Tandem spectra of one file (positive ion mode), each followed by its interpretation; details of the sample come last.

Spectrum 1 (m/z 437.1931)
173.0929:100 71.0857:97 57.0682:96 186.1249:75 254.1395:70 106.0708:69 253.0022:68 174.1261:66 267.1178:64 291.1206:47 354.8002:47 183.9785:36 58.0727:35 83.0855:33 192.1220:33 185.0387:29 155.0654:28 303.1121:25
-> Best ion formula, uncertain: C24H30NaO6+. Retention time: 1.9 min.

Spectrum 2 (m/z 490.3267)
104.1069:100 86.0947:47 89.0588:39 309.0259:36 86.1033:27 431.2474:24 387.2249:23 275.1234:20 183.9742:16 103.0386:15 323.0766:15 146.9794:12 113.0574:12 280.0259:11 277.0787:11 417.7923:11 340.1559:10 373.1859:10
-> A weak lead: LPC O-15:0, C23H50NO6P, [M+Na]+. Retention time: 1.9 min.

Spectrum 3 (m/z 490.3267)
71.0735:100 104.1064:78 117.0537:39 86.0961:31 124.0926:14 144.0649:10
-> Probably LPC O-15:0, C23H50NO6P, as [M+Na]+. This scan alone may not settle the call. Estimated probability 0.73. Retention time: 1.9 min.
Peaks: 86.0961: C5H12N+ | 104.1064: C5H14NO+ | 117.0537: C5H9O3+ | 144.0649: C6H10NO3+

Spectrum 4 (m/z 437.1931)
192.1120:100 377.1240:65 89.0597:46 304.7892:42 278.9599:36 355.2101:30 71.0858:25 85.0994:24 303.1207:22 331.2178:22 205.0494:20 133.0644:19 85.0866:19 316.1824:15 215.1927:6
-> Best ion formula, uncertain: C24H30NaO6+. This scan alone may not settle the call. Estimated probability 0.79. Retention time: 1.9 min.
Peaks: 71.0858: C5H11+ | 133.0644: C9H9O+ | 205.0494: C11H9O4+ | 316.1824: C23H24O+•
Candidates for C24H30O6 [M+Na]+, with the chance of each: CCc1ccc(C2OC3COC(c4ccc(CC)cc4)OC3C(C(O)CO)O2)cc1 0.08 | Cc1ccc(C2OC3COC(c4ccc(C)cc4C)OC3C(C(O)CO)O2)c(C)c1 0.04 | Dimethyldibenzylidene sorbitol, Cc1ccc(C2OC3COC(c4ccc(C)c(C)c4)OC3C(C(O)CO)O2)cc1C 0.04 | Cc1ccc(C)c(C2OC3COC(c4cc(C)ccc4C)OC3C(C(O)CO)O2)c1 0.03 | something else 0.81

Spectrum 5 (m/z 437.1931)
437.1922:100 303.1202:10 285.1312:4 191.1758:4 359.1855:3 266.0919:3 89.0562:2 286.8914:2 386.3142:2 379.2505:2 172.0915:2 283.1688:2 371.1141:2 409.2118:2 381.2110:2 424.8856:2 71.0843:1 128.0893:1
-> Likely formula C24H30O6 ([M+Na]+, ion C24H30NaO6+). This scan alone may not settle the call. Estimated probability 0.91. Retention time: 1.9 min.
Peaks: 266.0919: C15H15NaO3+• | 283.1688: C19H23O2+ | 285.1312: C12H22NaO6+ | 303.1202: C15H20NaO5+ | 359.1855: C21H27O5+ (C3H3NaO lost) | 437.1922: C24H30NaO6+ precursor
Candidates for C24H30O6 [M+Na]+, with the chance of each: Dimethyldibenzylidene sorbitol, Cc1ccc(C2OC3COC(c4ccc(C)c(C)c4)OC3C(C(O)CO)O2)cc1C 0.21 | CCc1ccc(C2OC3COC(c4ccc(CC)cc4)OC3C(C(O)CO)O2)cc1 0.05 | Cc1ccc(C2OC3COC(c4ccc(C)cc4C)OC3C(C(O)CO)O2)c(C)c1 0.04 | Cc1ccc(C2OCC(C3OC(c4ccc(C)c(C)c4)OC3C(O)CO)O2)cc1C 0.04 | something else 0.66

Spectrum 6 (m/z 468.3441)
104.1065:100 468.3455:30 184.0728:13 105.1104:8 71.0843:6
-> A weak lead: LPC O-15:0, C23H50NO6P, [M+H]+. This scan alone may not settle the call. Estimated probability 0.52. Retention time: 1.9 min.
Peaks: 104.1065: C5H14NO+ | 184.0728: C5H15NO4P+ | 468.3455: C23H51NO6P+ precursor

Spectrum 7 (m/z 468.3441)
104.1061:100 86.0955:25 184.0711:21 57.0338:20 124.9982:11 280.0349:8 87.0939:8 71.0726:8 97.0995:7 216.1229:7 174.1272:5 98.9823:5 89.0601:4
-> Probably LPC O-15:0, C23H50NO6P, as [M+H]+. Estimated probability 0.70. Retention time: 1.9 min.
Peaks: 57.0338: C3H5O+ | 86.0955: C5H12N+ | 104.1061: C5H14NO+ | 174.1272: C12H16N+

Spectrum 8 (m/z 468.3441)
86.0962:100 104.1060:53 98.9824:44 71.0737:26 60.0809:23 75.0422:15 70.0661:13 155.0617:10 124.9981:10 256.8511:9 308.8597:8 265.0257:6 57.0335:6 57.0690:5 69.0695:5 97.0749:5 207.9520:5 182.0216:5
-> Probably LPC O-15:0, C23H50NO6P, as [M+H]+. Estimated probability 0.77. Retention time: 1.9 min.
Peaks: 57.0335: C3H5O+ | 57.0690: C4H9+ | 60.0809: C3H10N+ | 69.0695: C5H9+ | 86.0962: C5H12N+ | 104.1060: C5H14NO+ | 182.0216: C4H9NO5P+

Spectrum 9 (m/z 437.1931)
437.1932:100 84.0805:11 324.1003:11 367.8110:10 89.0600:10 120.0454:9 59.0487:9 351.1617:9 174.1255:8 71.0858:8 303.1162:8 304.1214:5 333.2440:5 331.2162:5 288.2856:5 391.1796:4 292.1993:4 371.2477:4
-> Fragments with one fitting formula: 89.0600 C4H9O2+, 84.0805 C5H10N+, 71.0858 C5H11+, 59.0487 C3H7O+. Commonly read as 89.0600 (polyethylene glycol unit), 84.0805 (lysine or pipecolate immonium), though other structures fit. No formula scored well. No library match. Retention time: 1.9 min.

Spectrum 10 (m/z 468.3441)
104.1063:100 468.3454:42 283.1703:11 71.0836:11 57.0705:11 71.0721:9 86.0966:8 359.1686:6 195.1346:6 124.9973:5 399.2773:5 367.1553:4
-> Probably LPC O-15:0, C23H50NO6P, as [M+H]+. This scan alone may not settle the call. Estimated probability 0.75. Retention time: 1.9 min.
Peaks: 57.0705: C4H9+ | 86.0966: C5H12N+ | 104.1063: C5H14NO+ | 468.3454: C23H51NO6P+ precursor

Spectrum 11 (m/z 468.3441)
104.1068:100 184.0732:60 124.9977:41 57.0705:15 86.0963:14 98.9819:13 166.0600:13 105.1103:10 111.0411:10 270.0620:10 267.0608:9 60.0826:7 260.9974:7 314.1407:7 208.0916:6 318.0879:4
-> Probably LPC O-15:0, C23H50NO6P, as [M+H]+. This scan alone may not settle the call. Estimated probability 0.75. Retention time: 1.9 min.
Peaks: 57.0705: C4H9+ | 86.0963: C5H12N+ | 104.1068: C5H14NO+ | 184.0732: C5H15NO4P+

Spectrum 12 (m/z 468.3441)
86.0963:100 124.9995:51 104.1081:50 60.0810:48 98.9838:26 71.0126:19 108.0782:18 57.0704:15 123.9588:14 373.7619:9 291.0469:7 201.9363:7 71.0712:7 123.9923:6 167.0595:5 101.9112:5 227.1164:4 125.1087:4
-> Probably LPC O-15:0, C23H50NO6P, as [M+H]+. Estimated probability 0.77. Retention time: 1.9 min.
Peaks: 57.0704: C4H9+ | 60.0810: C3H10N+ | 71.0126: C3H3O2+ | 86.0963: C5H12N+ | 98.9838: H4O4P+ | 124.9995: C2H6O4P+

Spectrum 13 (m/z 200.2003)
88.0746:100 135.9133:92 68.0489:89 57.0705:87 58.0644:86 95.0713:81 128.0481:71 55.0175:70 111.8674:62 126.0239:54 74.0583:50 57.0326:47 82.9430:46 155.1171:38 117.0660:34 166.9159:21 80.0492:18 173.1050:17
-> The ion is C12H26NO+. This scan alone may not settle the call. Some main peaks are unassigned, so the spectrum may be mixed. Retention time: 1.9 min.

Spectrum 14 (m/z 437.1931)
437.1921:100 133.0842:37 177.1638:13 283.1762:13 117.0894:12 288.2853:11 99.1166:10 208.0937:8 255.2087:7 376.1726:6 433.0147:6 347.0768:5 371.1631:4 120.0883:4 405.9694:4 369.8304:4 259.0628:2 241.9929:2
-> Best ion formula, uncertain: C24H30NaO6+. This scan alone may not settle the call. Retention time: 2.0 min.

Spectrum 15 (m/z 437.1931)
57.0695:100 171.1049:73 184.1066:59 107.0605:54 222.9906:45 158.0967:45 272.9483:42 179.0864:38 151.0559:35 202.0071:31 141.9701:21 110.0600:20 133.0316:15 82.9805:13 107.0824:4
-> Best ion formula, uncertain: C24H30NaO6+. This scan alone may not settle the call. Some main peaks are unassigned, so the spectrum may be mixed. Retention time: 2.0 min.

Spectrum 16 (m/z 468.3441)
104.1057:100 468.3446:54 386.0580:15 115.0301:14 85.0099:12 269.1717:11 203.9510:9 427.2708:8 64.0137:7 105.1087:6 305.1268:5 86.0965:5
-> The ion is C23H51NO6P+. This scan alone may not settle the call. Retention time: 2.0 min.

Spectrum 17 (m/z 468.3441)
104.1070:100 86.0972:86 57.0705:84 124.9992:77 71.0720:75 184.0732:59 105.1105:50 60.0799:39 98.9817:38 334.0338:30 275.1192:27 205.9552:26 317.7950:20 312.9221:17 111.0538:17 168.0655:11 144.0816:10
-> Probably LPC O-15:0, C23H50NO6P, as [M+H]+. Estimated probability 0.76. Retention time: 2.0 min.
Peaks: 57.0705: C4H9+ | 60.0799: C3H10N+ | 86.0972: C5H12N+ | 104.1070: C5H14NO+ | 124.9992: C2H6O4P+ | 144.0816: C10H10N+ | 168.0655: C8H10NO3+ | 184.0732: C5H15NO4P+

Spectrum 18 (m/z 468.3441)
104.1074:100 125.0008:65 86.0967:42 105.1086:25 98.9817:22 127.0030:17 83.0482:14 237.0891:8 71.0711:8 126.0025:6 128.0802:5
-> Probably LPC O-15:0, C23H50NO6P, as [M+H]+. Estimated probability 0.76. Retention time: 2.0 min.
Peaks: 83.0482: C5H7O+ | 86.0967: C5H12N+ | 104.1074: C5H14NO+ | 237.0891: C9H18O5P+

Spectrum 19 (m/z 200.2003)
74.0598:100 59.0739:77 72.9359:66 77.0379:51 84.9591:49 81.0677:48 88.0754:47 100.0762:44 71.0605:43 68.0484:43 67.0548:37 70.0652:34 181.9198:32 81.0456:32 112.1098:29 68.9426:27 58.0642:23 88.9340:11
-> Likely formula C12H25NO ([M+H]+, ion C12H26NO+). Retention time: 2.0 min.

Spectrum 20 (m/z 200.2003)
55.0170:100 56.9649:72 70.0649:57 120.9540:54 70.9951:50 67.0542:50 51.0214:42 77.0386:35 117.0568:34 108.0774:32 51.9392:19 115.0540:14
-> Best ion formula, uncertain: C12H26NO+. This scan alone may not settle the call. Some main peaks are unassigned, so the spectrum may be mixed. Retention time: 2.0 min.

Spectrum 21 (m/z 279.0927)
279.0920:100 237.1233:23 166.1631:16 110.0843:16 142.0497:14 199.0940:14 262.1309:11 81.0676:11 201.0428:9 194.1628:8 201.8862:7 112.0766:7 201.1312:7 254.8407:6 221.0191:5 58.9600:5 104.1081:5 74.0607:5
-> The ion is C18H16OP+. This scan alone may not settle the call. Some main peaks are unassigned, so the spectrum may be mixed. Retention time: 2.0 min.

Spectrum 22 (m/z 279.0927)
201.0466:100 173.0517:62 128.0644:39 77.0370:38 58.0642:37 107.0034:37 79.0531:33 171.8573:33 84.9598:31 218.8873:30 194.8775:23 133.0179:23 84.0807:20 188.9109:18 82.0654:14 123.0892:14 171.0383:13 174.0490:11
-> Losses from the precursor: C6H6 to 201.0466. Fragments with one fitting formula: 84.0807 C5H10N+, 82.0654 C5H8N+, 58.0642 C3H8N+. Commonly read as 84.0807 (lysine or pipecolate immonium), though other structures fit. No formula scored well. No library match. Retention time: 2.0 min.

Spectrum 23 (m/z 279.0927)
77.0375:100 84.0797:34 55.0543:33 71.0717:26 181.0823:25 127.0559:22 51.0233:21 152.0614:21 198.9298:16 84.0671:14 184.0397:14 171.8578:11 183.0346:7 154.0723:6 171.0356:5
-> Fragments with one fitting formula: 55.0543 C4H7+, 51.0233 C4H3+. No formula scored well. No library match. Retention time: 2.0 min.

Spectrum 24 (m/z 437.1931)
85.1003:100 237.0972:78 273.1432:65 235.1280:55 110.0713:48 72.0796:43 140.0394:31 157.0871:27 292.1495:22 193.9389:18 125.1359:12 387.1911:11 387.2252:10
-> Best ion formula, uncertain: C24H30NaO6+. This scan alone may not settle the call. Some main peaks are unassigned, so the spectrum may be mixed. Retention time: 2.0 min.

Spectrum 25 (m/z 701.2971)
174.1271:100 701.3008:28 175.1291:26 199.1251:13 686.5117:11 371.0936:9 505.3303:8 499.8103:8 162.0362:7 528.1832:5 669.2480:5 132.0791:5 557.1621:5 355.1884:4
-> Fragments with one fitting formula: 174.1271 C12H16N+. No formula scored well. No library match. Retention time: 2.0 min.

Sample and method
Species: Tunicata
Acquired on: 6545 Q-TOF LC/MS
Preparation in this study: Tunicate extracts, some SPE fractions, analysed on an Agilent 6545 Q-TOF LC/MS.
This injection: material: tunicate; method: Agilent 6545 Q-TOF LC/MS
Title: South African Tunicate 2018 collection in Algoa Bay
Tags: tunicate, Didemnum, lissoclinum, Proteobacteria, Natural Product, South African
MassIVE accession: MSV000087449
